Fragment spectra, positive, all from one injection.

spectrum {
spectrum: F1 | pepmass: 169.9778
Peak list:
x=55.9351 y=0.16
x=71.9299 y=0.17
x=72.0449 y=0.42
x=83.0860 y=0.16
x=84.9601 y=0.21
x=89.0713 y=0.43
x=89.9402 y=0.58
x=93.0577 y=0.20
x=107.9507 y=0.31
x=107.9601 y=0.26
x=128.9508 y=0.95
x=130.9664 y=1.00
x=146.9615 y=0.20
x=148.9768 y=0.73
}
Likely inorganic or metal-containing ion. Confidence 0.80. RT = 81 s

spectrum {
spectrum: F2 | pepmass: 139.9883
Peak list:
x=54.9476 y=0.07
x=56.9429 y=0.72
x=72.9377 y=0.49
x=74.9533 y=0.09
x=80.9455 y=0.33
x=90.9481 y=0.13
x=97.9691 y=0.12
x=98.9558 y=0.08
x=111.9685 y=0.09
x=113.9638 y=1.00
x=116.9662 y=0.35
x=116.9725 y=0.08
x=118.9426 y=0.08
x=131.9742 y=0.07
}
Likely inorganic or metal-containing ion. Confidence 0.80. RT = 80 s

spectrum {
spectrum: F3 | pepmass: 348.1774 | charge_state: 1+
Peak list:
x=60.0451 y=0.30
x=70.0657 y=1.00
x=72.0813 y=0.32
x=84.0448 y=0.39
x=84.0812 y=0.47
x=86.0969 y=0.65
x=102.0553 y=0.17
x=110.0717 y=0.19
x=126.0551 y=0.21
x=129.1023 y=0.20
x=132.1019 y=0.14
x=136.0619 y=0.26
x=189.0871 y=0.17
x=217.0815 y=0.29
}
Ion C14H26N3O7+, likely [M+H]+ of C14H25N3O7; structure open. Confidence 0.83. RT = 81 s.
Structure candidates for C14H25N3O7 [M+H]+, most likely first: Thr-Asp-Leu, CC(C)CC(NC(=O)C(CC(=O)O)NC(=O)C(N)C(C)O)C(=O)O, p=8% | Thr-Asp-Ile, CCC(C)C(NC(=O)C(CC(=O)O)NC(=O)C(N)C(C)O)C(=O)O, p=5% | Ser-Glu-Leu, CC(C)CC(NC(=O)C(CCC(=O)O)NC(=O)C(N)CO)C(=O)O, p=5% | not listed, p=82%
Annotated peaks: 60.0451: C2H6NO+ | 70.0657: C4H8N+ | 72.0813: C4H10N+ | 84.0448: C4H6NO+ | 84.0812: C5H10N+ | 86.0969: C5H12N+ | 102.0553: C4H8NO2+ | 110.0717: C5H8N3+ | 126.0551: C6H8NO2+ | 129.1023: C6H13N2O+ | 132.1019: C6H14NO2+ | 189.0871: C7H13N2O4+ | 217.0815: C8H13N2O5+

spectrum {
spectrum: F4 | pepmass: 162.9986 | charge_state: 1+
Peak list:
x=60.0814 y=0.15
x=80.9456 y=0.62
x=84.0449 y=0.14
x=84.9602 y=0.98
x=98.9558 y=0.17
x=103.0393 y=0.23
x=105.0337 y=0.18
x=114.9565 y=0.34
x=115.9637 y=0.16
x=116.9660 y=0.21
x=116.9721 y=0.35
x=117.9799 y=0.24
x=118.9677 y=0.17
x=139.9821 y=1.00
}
Likely inorganic or metal-containing ion. Confidence 0.80. RT = 80 s

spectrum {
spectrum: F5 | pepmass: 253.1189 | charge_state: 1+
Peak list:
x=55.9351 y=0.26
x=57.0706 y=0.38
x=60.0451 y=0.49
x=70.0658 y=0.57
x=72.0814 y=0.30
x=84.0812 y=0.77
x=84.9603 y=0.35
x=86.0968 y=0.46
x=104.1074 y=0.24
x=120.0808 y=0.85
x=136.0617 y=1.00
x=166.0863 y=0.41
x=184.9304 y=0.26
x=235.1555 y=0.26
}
Tentatively Ser-phe, NC(CO)C(=O)NC(Cc1ccccc1)C(=O)O or a related isomer (C12H16N2O4, [M+H]+). Class: Carboxylic acids and derivatives. Confidence 0.51. RT = 80 s.
Structure candidates for C12H16N2O4 [M+H]+, most likely first: Ser-phe, NC(CO)C(=O)NC(Cc1ccccc1)C(=O)O, p=51% | not listed, p=49%
Annotated peaks: 57.0706: C4H9+ | 60.0451: C2H6NO+ | 70.0658: C4H8N+ | 72.0814: C4H10N+ | 84.0812: C5H10N+ | 86.0968: C5H12N+ | 120.0808: C8H10N+ | 136.0617: C4H10NO4+ | 166.0863: C9H12NO2+

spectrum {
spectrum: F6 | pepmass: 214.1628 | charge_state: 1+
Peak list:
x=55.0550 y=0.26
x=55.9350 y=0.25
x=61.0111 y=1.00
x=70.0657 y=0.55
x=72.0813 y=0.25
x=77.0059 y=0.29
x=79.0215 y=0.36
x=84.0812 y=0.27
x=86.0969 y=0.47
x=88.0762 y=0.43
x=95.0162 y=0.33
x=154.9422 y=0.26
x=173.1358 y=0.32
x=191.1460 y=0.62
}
Best ion formula, uncertain: C12H24NS+. The call may need more than this one scan. RT = 80 s

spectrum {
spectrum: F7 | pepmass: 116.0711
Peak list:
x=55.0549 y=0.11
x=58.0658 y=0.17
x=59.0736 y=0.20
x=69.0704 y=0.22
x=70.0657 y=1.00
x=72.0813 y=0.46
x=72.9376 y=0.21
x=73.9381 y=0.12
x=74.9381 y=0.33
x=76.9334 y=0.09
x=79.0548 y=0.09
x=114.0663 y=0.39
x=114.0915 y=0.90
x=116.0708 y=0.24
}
Ion C5H10NO2+, likely [M+H]+ of C5H9NO2; structure open. RT = 81 s

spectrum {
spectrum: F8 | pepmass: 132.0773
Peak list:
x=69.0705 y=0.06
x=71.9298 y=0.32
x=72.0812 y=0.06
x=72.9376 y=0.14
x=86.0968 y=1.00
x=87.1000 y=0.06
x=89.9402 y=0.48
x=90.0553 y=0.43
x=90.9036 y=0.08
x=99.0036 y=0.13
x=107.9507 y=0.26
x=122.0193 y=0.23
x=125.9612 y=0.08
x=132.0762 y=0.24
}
Ion formula C4H10N3O2+; adduct and structure open. Some main peaks are unassigned, so the spectrum may be mixed. RT = 80 s

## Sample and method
MS platform: Q Exactive Plus
Study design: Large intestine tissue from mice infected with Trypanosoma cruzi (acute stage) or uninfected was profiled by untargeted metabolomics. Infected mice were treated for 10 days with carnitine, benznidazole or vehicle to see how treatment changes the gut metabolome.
Method: C8 reverse phase, positive mode ddMS2, Q Exactive Plus
Run type: pooled QC
Study: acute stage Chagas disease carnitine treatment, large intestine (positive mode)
